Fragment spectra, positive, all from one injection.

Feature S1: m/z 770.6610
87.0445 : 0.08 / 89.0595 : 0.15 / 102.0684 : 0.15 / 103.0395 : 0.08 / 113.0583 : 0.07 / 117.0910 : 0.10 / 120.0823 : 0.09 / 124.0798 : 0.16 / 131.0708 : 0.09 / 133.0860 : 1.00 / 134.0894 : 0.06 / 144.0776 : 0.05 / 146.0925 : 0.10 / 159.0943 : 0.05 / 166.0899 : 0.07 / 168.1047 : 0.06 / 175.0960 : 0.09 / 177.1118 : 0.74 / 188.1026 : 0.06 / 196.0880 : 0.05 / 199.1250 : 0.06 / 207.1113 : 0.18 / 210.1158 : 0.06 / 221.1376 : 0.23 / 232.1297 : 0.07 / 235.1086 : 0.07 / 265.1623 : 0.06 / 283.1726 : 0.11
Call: Small ions: 131.0708 C6H11O3+, 103.0395 C4H7O3+, 89.0595 C4H9O2+, 87.0445 C4H7O2+. No confident formula. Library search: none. tR 305 s.

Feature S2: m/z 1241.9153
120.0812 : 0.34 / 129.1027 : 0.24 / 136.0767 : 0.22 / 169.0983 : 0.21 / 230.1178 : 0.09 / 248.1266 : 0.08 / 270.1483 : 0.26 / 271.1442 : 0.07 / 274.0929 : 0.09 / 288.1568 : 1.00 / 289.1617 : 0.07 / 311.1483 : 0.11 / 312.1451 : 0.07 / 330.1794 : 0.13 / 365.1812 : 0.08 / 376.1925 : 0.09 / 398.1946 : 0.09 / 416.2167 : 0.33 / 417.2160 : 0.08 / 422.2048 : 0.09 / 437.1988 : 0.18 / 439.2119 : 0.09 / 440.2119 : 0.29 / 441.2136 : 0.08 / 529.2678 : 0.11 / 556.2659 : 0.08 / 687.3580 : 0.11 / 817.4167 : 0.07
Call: Small ions: 136.0767 C8H10NO+, 129.1027 C6H13N2O+, 120.0812 C8H10N+. No confident formula. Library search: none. tR 342 s.

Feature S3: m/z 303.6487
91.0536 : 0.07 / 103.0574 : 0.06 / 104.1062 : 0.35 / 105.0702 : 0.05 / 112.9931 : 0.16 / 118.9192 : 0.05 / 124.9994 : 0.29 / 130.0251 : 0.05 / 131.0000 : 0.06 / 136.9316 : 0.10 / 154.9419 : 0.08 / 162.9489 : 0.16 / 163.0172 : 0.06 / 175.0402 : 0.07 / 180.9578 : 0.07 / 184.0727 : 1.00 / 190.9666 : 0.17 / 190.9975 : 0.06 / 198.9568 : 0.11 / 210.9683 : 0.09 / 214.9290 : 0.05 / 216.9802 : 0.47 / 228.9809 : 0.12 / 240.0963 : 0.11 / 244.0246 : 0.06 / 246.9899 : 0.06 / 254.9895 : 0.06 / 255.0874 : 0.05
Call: Small ions: 91.0536 C7H7+. No confident formula. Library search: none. tR 379 s.

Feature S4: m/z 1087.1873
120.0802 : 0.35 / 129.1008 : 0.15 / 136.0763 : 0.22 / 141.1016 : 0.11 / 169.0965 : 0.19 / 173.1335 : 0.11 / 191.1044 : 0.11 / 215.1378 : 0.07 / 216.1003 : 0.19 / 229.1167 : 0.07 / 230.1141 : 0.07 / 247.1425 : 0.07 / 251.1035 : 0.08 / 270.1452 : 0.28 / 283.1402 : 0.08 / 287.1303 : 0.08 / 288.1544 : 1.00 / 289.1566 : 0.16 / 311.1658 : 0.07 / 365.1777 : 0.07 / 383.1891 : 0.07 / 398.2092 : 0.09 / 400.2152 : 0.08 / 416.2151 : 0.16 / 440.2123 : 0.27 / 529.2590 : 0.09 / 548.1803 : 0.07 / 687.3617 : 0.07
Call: Small ions: 173.1335 C13H17+, 136.0763 C8H10NO+, 120.0802 C8H10N+. No confident formula. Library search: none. tR 338 s.

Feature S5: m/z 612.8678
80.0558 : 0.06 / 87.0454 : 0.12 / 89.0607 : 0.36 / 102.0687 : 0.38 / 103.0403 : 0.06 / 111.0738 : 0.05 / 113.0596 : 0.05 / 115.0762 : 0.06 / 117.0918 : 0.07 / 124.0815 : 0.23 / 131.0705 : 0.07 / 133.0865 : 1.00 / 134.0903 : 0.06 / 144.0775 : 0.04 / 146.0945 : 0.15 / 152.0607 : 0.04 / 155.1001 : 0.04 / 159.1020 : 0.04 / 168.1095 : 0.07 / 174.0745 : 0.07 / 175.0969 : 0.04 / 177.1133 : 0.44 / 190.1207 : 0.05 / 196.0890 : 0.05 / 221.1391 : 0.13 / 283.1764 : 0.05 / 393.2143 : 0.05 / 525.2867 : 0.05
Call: Small ions: 133.0865 C6H13O3+, 117.0918 C6H13O2+, 115.0762 C6H11O2+, 89.0607 C4H9O2+. No confident formula. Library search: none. tR 302 s.

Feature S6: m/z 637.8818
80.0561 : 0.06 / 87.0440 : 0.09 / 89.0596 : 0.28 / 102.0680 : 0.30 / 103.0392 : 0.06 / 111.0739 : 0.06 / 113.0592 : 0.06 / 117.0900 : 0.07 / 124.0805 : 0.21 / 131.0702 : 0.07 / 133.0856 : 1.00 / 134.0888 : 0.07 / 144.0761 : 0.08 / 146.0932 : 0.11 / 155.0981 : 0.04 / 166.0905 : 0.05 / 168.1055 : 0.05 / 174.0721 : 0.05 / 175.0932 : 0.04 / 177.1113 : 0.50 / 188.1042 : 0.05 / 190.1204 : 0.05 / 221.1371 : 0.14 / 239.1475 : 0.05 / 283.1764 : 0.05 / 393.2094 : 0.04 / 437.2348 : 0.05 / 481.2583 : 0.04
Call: Small ions: 144.0761 C5H10N3O2+, 103.0392 C4H7O3+, 89.0596 C4H9O2+, 87.0440 C4H7O2+. No confident formula. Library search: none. tR 304 s.

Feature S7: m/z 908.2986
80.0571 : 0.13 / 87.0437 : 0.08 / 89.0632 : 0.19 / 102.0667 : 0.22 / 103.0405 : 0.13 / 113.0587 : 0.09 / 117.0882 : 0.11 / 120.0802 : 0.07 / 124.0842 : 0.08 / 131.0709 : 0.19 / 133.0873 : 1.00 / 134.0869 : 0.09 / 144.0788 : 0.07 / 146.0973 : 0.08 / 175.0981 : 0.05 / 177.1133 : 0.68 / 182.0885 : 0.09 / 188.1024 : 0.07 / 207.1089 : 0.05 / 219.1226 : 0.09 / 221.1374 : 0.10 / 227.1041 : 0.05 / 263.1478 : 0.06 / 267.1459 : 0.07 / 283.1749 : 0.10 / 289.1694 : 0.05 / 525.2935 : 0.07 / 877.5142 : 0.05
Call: Small ions: 146.0973 C10H12N+, 131.0709 C6H11O3+, 120.0802 C8H10N+, 87.0437 C4H7O2+. No confident formula. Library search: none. tR 303 s.

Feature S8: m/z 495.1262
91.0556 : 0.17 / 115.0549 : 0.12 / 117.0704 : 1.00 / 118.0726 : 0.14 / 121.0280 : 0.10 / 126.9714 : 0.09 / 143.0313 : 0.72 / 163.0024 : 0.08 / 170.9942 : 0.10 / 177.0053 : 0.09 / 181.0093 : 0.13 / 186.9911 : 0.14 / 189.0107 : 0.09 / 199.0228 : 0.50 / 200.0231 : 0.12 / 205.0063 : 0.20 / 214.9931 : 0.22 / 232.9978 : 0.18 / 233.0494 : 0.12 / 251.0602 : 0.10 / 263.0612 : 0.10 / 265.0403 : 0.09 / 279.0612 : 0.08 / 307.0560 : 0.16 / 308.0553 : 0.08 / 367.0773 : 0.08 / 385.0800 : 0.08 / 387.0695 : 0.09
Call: Small ions: 117.0704 C9H9+, 115.0549 C9H7+. No confident formula. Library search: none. tR 308 s.

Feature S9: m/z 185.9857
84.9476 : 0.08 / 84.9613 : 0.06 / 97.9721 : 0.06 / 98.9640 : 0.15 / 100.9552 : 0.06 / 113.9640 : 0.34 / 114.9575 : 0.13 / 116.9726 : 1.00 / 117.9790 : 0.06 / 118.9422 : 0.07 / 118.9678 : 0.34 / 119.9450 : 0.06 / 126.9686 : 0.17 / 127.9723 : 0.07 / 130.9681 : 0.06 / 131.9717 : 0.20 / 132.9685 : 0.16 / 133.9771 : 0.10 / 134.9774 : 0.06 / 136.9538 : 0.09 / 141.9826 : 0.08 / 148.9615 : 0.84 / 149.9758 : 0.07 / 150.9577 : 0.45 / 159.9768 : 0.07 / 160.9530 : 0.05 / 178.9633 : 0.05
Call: Likely inorganic or metal-containing ion. tR 751 s.

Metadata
Sample origin: Homo sapiens
MS platform: maXis
Material: plasma
Data set: S aureus infection biomarkers
Repository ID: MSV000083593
